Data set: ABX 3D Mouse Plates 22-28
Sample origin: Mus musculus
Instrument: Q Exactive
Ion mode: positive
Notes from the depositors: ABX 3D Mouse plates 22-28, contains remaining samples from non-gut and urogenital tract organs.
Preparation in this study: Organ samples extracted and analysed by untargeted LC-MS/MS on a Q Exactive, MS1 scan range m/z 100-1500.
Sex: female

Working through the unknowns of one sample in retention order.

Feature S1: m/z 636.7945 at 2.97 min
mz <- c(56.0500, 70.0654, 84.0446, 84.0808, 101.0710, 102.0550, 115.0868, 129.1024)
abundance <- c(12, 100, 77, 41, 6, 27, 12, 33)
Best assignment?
By mass alone: 129.1024 C6H13N2O+, 115.0868 C5H11N2O+, 102.0550 C4H8NO2+, 101.0710 C4H9N2O+, 84.0808 C5H10N+, 84.0446 C4H6NO+, 70.0654 C4H8N+, 56.0500 C3H6N+. Possible markers: 84.0808 (lysine or pipecolate immonium), 84.0446 (glutamate or glutamine fragment), 70.0654 (proline immonium). No formula scored well. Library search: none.

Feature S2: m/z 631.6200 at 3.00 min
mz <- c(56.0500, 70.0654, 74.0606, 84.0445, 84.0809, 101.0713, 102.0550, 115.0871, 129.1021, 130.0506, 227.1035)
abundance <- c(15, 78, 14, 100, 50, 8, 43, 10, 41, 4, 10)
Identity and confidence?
By mass alone: 129.1021 C6H13N2O+, 115.0871 C5H11N2O+, 102.0550 C4H8NO2+, 101.0713 C4H9N2O+, 84.0809 C5H10N+, 84.0445 C4H6NO+, 74.0606 C3H8NO+, 70.0654 C4H8N+, 56.0500 C3H6N+. Possible markers: 84.0809 (lysine or pipecolate immonium), 84.0445 (glutamate or glutamine fragment), 70.0654 (proline immonium). No formula scored well. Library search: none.

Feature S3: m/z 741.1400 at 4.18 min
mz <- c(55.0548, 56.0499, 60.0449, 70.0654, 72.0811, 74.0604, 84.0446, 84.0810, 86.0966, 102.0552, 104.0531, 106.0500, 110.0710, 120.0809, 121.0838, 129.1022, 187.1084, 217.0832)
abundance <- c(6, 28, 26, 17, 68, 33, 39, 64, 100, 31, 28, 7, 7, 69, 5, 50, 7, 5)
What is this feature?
By mass alone: 129.1022 C6H13N2O+, 120.0809 C8H10N+, 110.0710 C5H8N3+, 106.0500 C3H8NO3+, 102.0552 C4H8NO2+, 86.0966 C5H12N+, 84.0810 C5H10N+, 84.0446 C4H6NO+, 74.0604 C3H8NO+, 72.0811 C4H10N+, 70.0654 C4H8N+, 60.0449 C2H6NO+, 56.0499 C3H6N+, 55.0548 C4H7+. Possible markers: 120.0809 (phenylalanine immonium), 86.0966 (leucine or isoleucine immonium), 84.0810 (lysine or pipecolate immonium). No formula scored well. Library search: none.

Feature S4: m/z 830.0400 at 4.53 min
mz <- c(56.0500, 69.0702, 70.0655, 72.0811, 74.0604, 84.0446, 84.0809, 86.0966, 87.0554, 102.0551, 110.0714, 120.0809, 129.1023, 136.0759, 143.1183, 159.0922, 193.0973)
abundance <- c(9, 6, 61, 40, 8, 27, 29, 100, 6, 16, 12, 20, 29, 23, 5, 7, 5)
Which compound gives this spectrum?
By mass alone: 159.0922 C10H11N2+, 143.1183 C7H15N2O+, 136.0759 C8H10NO+, 129.1023 C6H13N2O+, 120.0809 C8H10N+, 110.0714 C5H8N3+, 102.0551 C4H8NO2+, 87.0554 C3H7N2O+, 86.0966 C5H12N+, 84.0809 C5H10N+, 84.0446 C4H6NO+, 74.0604 C3H8NO+, 72.0811 C4H10N+, 70.0655 C4H8N+, 69.0702 C5H9+, 56.0500 C3H6N+. Possible markers: 136.0759 (tyrosine immonium), 120.0809 (phenylalanine immonium), 86.0966 (leucine or isoleucine immonium). No formula scored well. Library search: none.

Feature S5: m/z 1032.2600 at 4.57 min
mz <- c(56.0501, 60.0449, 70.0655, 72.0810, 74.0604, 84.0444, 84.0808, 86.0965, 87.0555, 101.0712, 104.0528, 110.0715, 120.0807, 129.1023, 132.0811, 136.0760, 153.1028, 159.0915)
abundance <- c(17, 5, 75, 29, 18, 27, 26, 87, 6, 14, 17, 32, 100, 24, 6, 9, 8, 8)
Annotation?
By mass alone: 159.0915 C10H11N2+, 153.1028 C8H13N2O+, 136.0760 C8H10NO+, 132.0811 C9H10N+, 129.1023 C6H13N2O+, 120.0807 C8H10N+, 110.0715 C5H8N3+, 101.0712 C4H9N2O+, 87.0555 C3H7N2O+, 86.0965 C5H12N+, 84.0808 C5H10N+, 84.0444 C4H6NO+, 74.0604 C3H8NO+, 72.0810 C4H10N+, 70.0655 C4H8N+, 60.0449 C2H6NO+, 56.0501 C3H6N+. Possible markers: 120.0807 (phenylalanine immonium), 110.0715 (histidine immonium), 86.0965 (leucine or isoleucine immonium). No formula scored well. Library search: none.

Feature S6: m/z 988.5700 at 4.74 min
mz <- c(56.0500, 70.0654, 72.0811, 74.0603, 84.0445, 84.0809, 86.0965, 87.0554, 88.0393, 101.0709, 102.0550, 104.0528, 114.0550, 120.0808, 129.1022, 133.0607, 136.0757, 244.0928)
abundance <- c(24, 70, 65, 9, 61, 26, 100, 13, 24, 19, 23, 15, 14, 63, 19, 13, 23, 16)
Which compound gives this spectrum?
By mass alone: 136.0757 C8H10NO+, 129.1022 C6H13N2O+, 120.0808 C8H10N+, 114.0550 C5H8NO2+, 102.0550 C4H8NO2+, 101.0709 C4H9N2O+, 88.0393 C3H6NO2+, 87.0554 C3H7N2O+, 86.0965 C5H12N+, 84.0809 C5H10N+, 84.0445 C4H6NO+, 74.0603 C3H8NO+, 72.0811 C4H10N+, 70.0654 C4H8N+, 56.0500 C3H6N+. Possible markers: 136.0757 (tyrosine immonium), 120.0808 (phenylalanine immonium), 86.0965 (leucine or isoleucine immonium). No formula scored well. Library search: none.

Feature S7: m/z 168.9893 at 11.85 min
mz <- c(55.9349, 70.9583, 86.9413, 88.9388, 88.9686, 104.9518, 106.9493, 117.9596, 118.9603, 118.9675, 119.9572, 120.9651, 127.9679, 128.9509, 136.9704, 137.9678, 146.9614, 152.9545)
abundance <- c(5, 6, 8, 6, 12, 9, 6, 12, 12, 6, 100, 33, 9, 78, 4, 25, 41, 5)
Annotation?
Likely inorganic or metal-containing ion.
